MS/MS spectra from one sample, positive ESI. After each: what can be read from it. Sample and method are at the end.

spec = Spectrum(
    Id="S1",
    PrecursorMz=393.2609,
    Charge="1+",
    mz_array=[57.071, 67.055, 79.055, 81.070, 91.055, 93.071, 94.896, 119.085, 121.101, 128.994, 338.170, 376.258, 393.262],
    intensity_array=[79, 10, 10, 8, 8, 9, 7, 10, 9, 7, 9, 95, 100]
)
Fragments with one fitting formula: 91.055 C7H7+, 81.070 C6H9+, 67.055 C5H7+. Formula: undetermined. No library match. tR 496 s. Collision energy 60.

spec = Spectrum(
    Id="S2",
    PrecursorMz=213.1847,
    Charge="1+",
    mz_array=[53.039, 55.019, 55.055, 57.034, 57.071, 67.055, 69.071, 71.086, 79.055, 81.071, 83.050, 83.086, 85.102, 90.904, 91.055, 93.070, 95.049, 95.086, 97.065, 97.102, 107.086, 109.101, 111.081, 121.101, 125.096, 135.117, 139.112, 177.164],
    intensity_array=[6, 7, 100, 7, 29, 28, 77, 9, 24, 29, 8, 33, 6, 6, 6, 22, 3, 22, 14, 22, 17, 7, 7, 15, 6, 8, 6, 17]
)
Composition C13H25O2+; not identified further. tR 562 s. Collision energy 60.
Peak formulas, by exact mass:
- m/z 53.039 C4H5+
- m/z 55.019 C3H3O+
- m/z 55.055 C4H7+
- m/z 57.034 C3H5O+
- m/z 57.071 C4H9+
- m/z 67.055 C5H7+
- m/z 69.071 C5H9+
- m/z 71.086 C5H11+
- m/z 79.055 C6H7+
- m/z 81.071 C6H9+
- m/z 83.050 C5H7O+
- m/z 83.086 C6H11+
- m/z 85.102 C6H13+
- m/z 91.055 C7H7+
- m/z 93.070 C7H9+
- m/z 95.086 C7H11+
- m/z 97.065 C6H9O+
- m/z 97.102 C7H13+
- m/z 107.086 C8H11+
- m/z 109.101 C8H13+
- m/z 111.081 C7H11O+
- m/z 125.096 C8H13O+ (loss of C5H12O)
- m/z 135.117 C10H15+ (loss of C3H10O2)
- m/z 139.112 C9H15O+ (loss of C4H10O)
- m/z 177.164 C13H21+ (loss of 2 H2O)

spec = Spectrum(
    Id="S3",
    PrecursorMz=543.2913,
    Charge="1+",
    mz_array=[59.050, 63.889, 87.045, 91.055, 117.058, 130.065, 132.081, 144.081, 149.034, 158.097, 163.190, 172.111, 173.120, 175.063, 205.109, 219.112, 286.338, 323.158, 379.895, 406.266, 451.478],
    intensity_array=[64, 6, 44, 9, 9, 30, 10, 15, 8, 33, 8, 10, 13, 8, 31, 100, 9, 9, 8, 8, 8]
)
Fragments with one fitting formula: 158.097 C11H12N+, 144.081 C10H10N+, 132.081 C9H10N+, 130.065 C9H8N+, 91.055 C7H7+, 87.045 C4H7O2+. Formula: undetermined. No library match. tR 494 s. Collision energy 60.

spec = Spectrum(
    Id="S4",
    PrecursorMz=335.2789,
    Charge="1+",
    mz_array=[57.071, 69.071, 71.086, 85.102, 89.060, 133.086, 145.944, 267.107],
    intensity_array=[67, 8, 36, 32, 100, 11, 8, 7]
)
[M+H]+ of C18H38O5; a weak lead is 2-[2-[2-(2-decoxyethoxy)ethoxy]ethoxy]ethanol, CCCCCCCCCCOCCOCCOCCOCCO or something close to it. Class: Organooxygen compounds. tR 511 s. Collision energy 60.
Chance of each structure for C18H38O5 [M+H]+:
- 67% 2-[2-[2-(2-decoxyethoxy)ethoxy]ethoxy]ethanol, CCCCCCCCCCOCCOCCOCCOCCO
- 33% not listed
Peak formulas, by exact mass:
- m/z 57.071 C4H9+
- m/z 69.071 C5H9+
- m/z 71.086 C5H11+
- m/z 85.102 C6H13+

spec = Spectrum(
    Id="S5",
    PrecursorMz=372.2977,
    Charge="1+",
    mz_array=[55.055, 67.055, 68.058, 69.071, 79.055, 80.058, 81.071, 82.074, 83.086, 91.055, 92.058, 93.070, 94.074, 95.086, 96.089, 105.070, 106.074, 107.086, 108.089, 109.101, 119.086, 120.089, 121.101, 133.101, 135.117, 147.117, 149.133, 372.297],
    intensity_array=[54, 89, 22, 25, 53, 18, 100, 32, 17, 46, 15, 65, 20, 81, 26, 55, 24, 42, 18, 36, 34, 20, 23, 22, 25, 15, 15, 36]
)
Composition C25H39O2+; not identified further. Class: Steroids and steroid derivatives. The selected precursor is its M+1 isotope peak. tR 579 s. Collision energy 60.

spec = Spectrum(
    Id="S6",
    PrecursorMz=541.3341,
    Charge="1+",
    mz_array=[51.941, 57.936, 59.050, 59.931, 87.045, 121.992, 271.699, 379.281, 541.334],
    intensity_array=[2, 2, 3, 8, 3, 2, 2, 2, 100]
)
Fragments with one fitting formula: 87.045 C4H7O2+, 59.050 C3H7O+. Formula: undetermined. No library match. tR 559 s. Collision energy 60.

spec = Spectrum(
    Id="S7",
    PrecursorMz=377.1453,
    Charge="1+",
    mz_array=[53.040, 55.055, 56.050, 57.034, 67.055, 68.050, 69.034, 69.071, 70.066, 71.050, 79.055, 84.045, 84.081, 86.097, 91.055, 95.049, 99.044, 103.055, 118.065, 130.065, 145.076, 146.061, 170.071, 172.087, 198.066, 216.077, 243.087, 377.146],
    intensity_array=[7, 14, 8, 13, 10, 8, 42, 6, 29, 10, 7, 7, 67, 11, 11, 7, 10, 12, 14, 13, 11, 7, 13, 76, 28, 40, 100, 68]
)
Likely Riboflavin, Cc1cc2nc3c(=O)[nH]c(=O)nc-3n(CC(O)C(O)C(O)CO)c2cc1C (C17H20N4O6, [M+H]+). Class: Pteridines and derivatives. tR 202 s. Collision energy 60.
Chance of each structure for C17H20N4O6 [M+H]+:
- 86% Riboflavin, Cc1cc2nc3c(=O)[nH]c(=O)nc-3n(CC(O)C(O)C(O)CO)c2cc1C
- 3% Cc1cc2nc3[nH]c(=O)n(CC(O)C(O)C(O)CO)c(=O)c3nc2cc1C
- 11% not listed
Peak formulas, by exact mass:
- m/z 53.040 C4H5+
- m/z 55.055 C4H7+
- m/z 56.050 C3H6N+
- m/z 57.034 C3H5O+
- m/z 67.055 C5H7+
- m/z 68.050 C4H6N+
- m/z 69.034 C4H5O+
- m/z 69.071 C5H9+
- m/z 70.066 C4H8N+
- m/z 71.050 C4H7O+
- m/z 79.055 C6H7+
- m/z 84.045 C4H6NO+
- m/z 84.081 C5H10N+
- m/z 86.097 C5H12N+
- m/z 91.055 C7H7+
- m/z 95.049 C6H7O+
- m/z 99.044 C5H7O2+
- m/z 103.055 C8H7+
- m/z 118.065 C8H8N+
- m/z 130.065 C9H8N+
- m/z 146.061 C9H8NO+
- m/z 170.071 C10H8N3+
- m/z 172.087 C10H10N3+
- m/z 198.066 C11H8N3O+
- m/z 216.077 C11H10N3O2+
- m/z 243.087 C11H15O6+
- m/z 377.146 C17H21N4O6+ precursor

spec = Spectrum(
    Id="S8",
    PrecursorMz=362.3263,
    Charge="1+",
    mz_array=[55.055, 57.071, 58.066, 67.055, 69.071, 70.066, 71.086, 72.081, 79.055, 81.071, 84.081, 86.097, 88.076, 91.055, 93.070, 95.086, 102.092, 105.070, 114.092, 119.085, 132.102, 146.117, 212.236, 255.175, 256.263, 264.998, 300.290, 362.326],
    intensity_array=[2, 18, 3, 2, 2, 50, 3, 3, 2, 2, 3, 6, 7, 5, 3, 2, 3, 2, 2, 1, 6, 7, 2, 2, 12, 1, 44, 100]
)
[M+H]+ of C20H43NO4; a weak lead is CCCCCCCCCCCCN(CCOCCO)CCOCCO or something close to it. Class: Organonitrogen compounds. tR 286 s. Collision energy 60.
Chance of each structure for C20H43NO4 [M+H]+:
- 62% CCCCCCCCCCCCN(CCOCCO)CCOCCO
- 38% not listed
Peak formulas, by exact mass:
- m/z 55.055 C4H7+
- m/z 57.071 C4H9+
- m/z 58.066 C3H8N+
- m/z 70.066 C4H8N+
- m/z 71.086 C5H11+
- m/z 72.081 C4H10N+
- m/z 81.071 C6H9+
- m/z 84.081 C5H10N+
- m/z 86.097 C5H12N+
- m/z 88.076 C4H10NO+
- m/z 91.055 C7H7+
- m/z 93.070 C7H9+
- m/z 102.092 C5H12NO+
- m/z 132.102 C6H14NO2+
- m/z 146.117 C7H16NO2+
- m/z 362.326 C20H44NO4+ precursor

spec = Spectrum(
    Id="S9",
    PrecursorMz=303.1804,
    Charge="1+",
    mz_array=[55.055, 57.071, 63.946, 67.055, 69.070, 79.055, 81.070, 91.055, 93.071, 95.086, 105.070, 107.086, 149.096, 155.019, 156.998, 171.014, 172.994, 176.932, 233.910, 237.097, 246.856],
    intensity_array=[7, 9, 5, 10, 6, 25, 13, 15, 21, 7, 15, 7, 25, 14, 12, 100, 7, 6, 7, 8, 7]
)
Fragments with one fitting formula: 107.086 C8H11+, 95.086 C7H11+, 93.071 C7H9+, 91.055 C7H7+, 81.070 C6H9+, 79.055 C6H7+, 69.070 C5H9+, 67.055 C5H7+. Formula: undetermined. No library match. tR 550 s. Collision energy 60.

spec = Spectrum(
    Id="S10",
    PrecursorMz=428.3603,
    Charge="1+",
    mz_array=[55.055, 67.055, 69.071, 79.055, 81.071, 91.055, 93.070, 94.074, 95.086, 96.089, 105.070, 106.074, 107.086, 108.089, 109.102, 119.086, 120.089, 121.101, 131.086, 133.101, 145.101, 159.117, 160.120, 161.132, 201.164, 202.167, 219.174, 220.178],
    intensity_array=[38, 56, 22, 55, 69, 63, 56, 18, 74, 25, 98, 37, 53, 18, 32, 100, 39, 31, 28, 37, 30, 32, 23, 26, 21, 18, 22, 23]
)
Composition C29H47O2+; not identified further. The selected precursor is its M+1 isotope peak. tR 422 s. Collision energy 60.

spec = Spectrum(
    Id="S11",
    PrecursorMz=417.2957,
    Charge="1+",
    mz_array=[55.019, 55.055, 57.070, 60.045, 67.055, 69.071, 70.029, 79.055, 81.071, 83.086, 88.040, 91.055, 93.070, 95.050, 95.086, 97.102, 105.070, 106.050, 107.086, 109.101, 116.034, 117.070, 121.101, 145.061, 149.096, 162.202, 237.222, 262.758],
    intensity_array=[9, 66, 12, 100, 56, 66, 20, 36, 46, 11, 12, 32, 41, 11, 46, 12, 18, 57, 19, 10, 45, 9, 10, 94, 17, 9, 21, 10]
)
C21H41N2O6+; most likely C21H40N2O6 as [M+H]+. No structure assigned. tR 452 s. Collision energy 60.
Chance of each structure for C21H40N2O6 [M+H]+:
- 11% CCCCCCCCCCCCCC(O)CC(=O)NCC(=O)NC(CO)C(=O)O (in silico)
- 7% CC(C)CCCCCCCCCCC(O)CC(=O)NCC(=O)NC(CO)C(=O)O (in silico)
- 82% not listed
Peak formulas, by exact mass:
- m/z 55.019 C3H3O+
- m/z 55.055 C4H7+
- m/z 57.070 C4H9+
- m/z 60.045 C2H6NO+
- m/z 67.055 C5H7+
- m/z 69.071 C5H9+
- m/z 70.029 C3H4NO+
- m/z 79.055 C6H7+
- m/z 81.071 C6H9+
- m/z 83.086 C6H11+
- m/z 88.040 C3H6NO2+
- m/z 91.055 C7H7+
- m/z 93.070 C7H9+
- m/z 95.050 C6H7O+
- m/z 95.086 C7H11+
- m/z 97.102 C7H13+
- m/z 105.070 C8H9+
- m/z 106.050 C3H8NO3+
- m/z 107.086 C8H11+
- m/z 109.101 C8H13+
- m/z 116.034 C4H6NO3+
- m/z 117.070 C9H9+
- m/z 121.101 C9H13+
- m/z 145.061 C5H9N2O3+
- m/z 149.096 C10H13O+
- m/z 237.222 C16H29O+

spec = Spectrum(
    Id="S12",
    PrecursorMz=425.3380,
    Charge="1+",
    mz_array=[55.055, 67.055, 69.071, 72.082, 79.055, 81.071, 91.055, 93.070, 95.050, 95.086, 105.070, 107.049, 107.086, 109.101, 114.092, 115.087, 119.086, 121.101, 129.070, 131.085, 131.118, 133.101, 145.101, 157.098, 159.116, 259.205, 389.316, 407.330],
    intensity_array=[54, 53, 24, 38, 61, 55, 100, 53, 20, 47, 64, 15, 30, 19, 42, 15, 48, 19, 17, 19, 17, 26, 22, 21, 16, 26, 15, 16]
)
Mass differences fit H2O to 407.330. Formula candidates: C24H45N2O4+, score 0.78. The first would be C24H44N2O4 as [M+H]+. Assuming C24H45N2O4+: fragments: 157.098 C7H13N2O2+, 145.101 C11H13+, 133.101 C10H13+, 131.118 C6H15N2O+, 131.085 C10H11+, 129.070 C10H9+, 121.101 C9H13+, 119.086 C9H11+, 115.087 C5H11N2O+, 114.092 C6H12NO+, 109.101 C8H13+, 107.086 C8H11+, 107.049 C7H7O+, 105.070 C8H9+, 95.086 C7H11+, 95.050 C6H7O+, 93.070 C7H9+, 91.055 C7H7+, 81.071 C6H9+, 79.055 C6H7+, 72.082 C4H10N+, 69.071 C5H9+, 67.055 C5H7+, 55.055 C4H7+. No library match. tR 347 s. Collision energy 60.

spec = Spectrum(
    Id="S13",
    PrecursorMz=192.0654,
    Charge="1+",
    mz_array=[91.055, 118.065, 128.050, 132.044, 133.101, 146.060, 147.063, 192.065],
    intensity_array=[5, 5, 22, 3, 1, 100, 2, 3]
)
Likely (2-oxo-2,3-dihydro-1H-indol-3-yl)acetic acid, O=C(O)CC1C(O)=Nc2ccccc21 (C10H9NO3, [M+H]+). Class: Indoles and derivatives. tR 215 s. Collision energy 60.
Chance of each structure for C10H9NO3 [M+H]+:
- 71% (2-oxo-2,3-dihydro-1H-indol-3-yl)acetic acid, O=C(O)CC1C(O)=Nc2ccccc21
- 29% not listed
Peak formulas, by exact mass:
- m/z 91.055 C7H7+ benzyl/tropylium
- m/z 118.065 C8H8N+ (loss of C2H2O3)
- m/z 128.050 C9H6N+ (loss of CH2O2 + H2O)
- m/z 146.060 C9H8NO+ (loss of CH2O2)
- m/z 192.065 C10H10NO3+ precursor

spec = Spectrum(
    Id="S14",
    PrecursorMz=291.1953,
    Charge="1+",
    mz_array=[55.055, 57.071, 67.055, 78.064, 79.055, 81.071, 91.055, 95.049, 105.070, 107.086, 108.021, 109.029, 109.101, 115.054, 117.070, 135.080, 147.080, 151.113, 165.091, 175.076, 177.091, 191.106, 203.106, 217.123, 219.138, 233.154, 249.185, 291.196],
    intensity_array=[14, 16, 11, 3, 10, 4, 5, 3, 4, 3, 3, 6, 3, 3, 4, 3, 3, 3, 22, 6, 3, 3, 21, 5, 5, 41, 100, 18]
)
Composition C18H27O3+; not identified further. tR 472 s. Collision energy 60.

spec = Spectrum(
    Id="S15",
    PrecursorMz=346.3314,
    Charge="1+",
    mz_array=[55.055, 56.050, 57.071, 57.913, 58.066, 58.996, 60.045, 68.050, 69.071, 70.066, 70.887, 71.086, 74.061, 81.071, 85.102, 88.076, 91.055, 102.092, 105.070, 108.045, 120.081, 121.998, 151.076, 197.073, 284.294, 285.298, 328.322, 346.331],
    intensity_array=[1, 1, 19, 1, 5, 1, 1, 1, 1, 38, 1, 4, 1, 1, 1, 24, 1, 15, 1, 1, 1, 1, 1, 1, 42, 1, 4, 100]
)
Composition C20H44NO3+; not identified further. tR 334 s. Collision energy 60.
Peak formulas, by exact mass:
- m/z 57.071 C4H9+
- m/z 58.066 C3H8N+
- m/z 70.066 C4H8N+
- m/z 71.086 C5H11+
- m/z 88.076 C4H10NO+
- m/z 102.092 C5H12NO+
- m/z 328.322 C20H42NO2+ (loss of H2O)
- m/z 346.331 C20H44NO3+ precursor

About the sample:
Organism: Rattus norvegicus
Instrument: Thermo Q Exactive Orbitrap
Sample metadata: dose: 100 mg/kg body weight; material: feces; health: CCl4-induced liver fibrosis; time: 2 weeks; sample source: Sily; treatment: 40% CCl4 + corn oil(Two times each week)
Project: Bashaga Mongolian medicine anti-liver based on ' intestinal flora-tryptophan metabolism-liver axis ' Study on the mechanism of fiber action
